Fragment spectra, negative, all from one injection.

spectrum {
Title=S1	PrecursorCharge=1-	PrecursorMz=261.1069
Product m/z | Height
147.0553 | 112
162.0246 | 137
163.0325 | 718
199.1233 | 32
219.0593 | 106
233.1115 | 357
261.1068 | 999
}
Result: Losses from the precursor: CO to 233.1115, C3H6 to 219.0593. No formula scored well. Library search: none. It comes off at 1.2 min. Energy setting: 21.5.

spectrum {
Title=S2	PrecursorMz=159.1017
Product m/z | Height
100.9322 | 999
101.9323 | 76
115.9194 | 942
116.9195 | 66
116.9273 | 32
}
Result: Reads as inorganic or metal-containing ion. The spectrum may be mixed. It comes off at 1.1 min. Energy setting: 21.5.

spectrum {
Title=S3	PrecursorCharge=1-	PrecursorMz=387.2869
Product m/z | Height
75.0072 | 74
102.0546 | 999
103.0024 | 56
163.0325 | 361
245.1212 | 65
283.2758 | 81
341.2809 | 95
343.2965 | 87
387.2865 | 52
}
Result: Best ion formula, uncertain: C20H39N2O5-. A better scan would help confirm this. It comes off at 1.2 min. Energy setting: 21.5.

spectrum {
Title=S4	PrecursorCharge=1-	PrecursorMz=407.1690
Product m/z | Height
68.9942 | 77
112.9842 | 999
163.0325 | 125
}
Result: Composition C19H26F3O6-; not identified further. This ion alone may not settle the call. It comes off at 1.2 min. Energy setting: 21.5.

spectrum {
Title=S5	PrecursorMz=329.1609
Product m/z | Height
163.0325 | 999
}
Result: Composition C16H25O7-; not identified further. A better scan would help confirm this. Much of the strong signal is not assigned to this ion. The spectrum may be mixed. It comes off at 1.2 min. Energy setting: 21.5.

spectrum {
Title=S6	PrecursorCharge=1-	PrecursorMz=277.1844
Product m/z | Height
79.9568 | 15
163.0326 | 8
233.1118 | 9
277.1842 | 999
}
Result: Best ion formula, uncertain: C14H29O3S-. A better scan would help confirm this. It comes off at 1.2 min. Energy setting: 21.5.

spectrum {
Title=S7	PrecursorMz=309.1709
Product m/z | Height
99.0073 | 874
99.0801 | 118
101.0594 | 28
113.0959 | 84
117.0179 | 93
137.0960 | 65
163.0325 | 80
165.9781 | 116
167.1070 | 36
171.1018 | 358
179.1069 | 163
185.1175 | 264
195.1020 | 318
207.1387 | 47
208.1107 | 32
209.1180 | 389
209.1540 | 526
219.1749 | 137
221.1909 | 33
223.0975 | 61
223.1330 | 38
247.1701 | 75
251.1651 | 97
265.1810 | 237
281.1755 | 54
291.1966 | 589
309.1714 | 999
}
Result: Ion C17H25O5-, likely [M-H]- of C17H26O5; structure open. The spectrum may be mixed. It comes off at 1.1 min. Energy setting: 21.5.
Peak assignments: 167.1070 = C10H15O2-; 171.1018 = C9H15O3-; 179.1069 = C11H15O2-; 185.1175 = C10H17O3-; 195.1020 = C11H15O3-; 207.1387 = C13H19O2-; 209.1180 = C12H17O3-; 209.1540 = C13H21O2-; 219.1749 = C15H23O- (C2H2O4 lost); 223.0975 = C12H15O4- (C5H10O lost); 223.1330 = C13H19O3- (C4H6O2 lost); 247.1701 = C16H23O2- (CH2O3 lost); 251.1651 = C15H23O3- (C2H2O2 lost); 265.1810 = C16H25O3- (CO2 lost); 281.1755 = C16H25O4- (CO lost); 309.1714 = precursor

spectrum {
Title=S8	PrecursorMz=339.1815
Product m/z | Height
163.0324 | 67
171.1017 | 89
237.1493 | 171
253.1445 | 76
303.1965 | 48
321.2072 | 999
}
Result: Best ion formula, uncertain: C18H27O6-. A better scan would help confirm this. Much of the strong signal is not assigned to this ion. The spectrum may be mixed. It comes off at 1.2 min. Energy setting: 21.5.

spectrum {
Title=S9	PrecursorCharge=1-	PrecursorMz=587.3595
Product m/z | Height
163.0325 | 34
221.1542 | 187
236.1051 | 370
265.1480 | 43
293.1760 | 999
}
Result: Best ion formula, uncertain: C34H51O8-. It comes off at 1.2 min. Energy setting: 21.5.
Peak assignments: 221.1542 = C14H21O2-; 236.1051 = C13H16O4-•; 293.1760 = C17H25O4-

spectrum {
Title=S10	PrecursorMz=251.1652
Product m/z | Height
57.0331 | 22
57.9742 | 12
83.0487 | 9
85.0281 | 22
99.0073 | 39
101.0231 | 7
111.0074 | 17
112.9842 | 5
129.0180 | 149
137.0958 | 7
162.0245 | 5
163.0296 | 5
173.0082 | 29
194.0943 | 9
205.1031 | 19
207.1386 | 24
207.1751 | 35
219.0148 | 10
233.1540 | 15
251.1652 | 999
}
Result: Best ion formula, uncertain: C15H23O3-. The spectrum may be mixed. It comes off at 1.2 min. Energy setting: 21.5.

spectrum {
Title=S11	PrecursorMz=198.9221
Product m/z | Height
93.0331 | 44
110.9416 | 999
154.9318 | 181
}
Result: Reads as inorganic or metal-containing ion. It comes off at 1.1 min. Energy setting: 21.5.

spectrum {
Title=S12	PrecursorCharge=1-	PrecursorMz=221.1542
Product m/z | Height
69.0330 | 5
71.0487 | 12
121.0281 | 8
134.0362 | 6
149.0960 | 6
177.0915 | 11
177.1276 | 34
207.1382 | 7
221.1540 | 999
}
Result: Best ion formula, uncertain: C14H21O2-. A better scan would help confirm this. It comes off at 1.2 min. Energy setting: 21.5.
Peak assignments: 177.0915 = C11H13O2- (C3H8 lost); 177.1276 = C12H17O- (C2H4O lost); 207.1382 = C13H19O2- (CH2 lost); 221.1540 = precursor

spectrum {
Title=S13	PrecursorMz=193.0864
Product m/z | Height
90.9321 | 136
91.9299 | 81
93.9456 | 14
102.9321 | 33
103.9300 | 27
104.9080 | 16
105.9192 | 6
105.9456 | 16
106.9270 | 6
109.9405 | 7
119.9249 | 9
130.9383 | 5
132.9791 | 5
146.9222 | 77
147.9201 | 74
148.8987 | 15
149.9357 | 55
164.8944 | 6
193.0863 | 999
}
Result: Reads as inorganic or metal-containing ion. It comes off at 1.1 min. Energy setting: 21.5.

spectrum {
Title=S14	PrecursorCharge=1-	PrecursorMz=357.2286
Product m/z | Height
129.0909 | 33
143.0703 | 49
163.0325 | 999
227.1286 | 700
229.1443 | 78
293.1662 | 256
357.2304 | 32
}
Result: Composition C19H33O6-; not identified further. This ion alone may not settle the call. Much of the strong signal is not assigned to this ion. The spectrum may be mixed. It comes off at 1.1 min. Energy setting: 21.5.

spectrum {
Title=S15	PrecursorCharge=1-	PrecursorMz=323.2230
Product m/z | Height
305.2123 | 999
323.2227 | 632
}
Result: Ion C19H31O4-, likely [M-H]- of C19H32O4; structure open. It comes off at 1.2 min. Energy setting: 21.5.
Peak assignments: 305.2123 = C19H29O3- (H2O lost); 323.2227 = precursor

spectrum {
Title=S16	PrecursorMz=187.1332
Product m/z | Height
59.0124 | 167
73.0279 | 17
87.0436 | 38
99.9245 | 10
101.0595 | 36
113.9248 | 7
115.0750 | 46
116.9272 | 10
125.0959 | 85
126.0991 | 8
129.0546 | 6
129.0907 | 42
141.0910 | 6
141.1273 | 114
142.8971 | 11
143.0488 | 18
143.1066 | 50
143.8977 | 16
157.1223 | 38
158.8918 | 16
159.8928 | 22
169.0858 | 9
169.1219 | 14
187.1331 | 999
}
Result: Losses from the precursor: CH2O to 157.1223, CH2O2 to 141.1273. No formula scored well. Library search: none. It comes off at 1.1 min. Energy setting: 21.5.

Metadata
Organism or sample type: Solanum lycopersicum
Instrument: Thermo Q Exactive Plus Orbitrap
Sample: treatment: control (no waterlogging); strain: Moneymaker; method: C30 reversed phase, negative mode; material: roots; extract: isopropanol/chloroform/methanol lipid extraction; chromatography: Reversed phase; Thermo Accucore C30 (150 x 2.1mm,2.6um)
Dataset: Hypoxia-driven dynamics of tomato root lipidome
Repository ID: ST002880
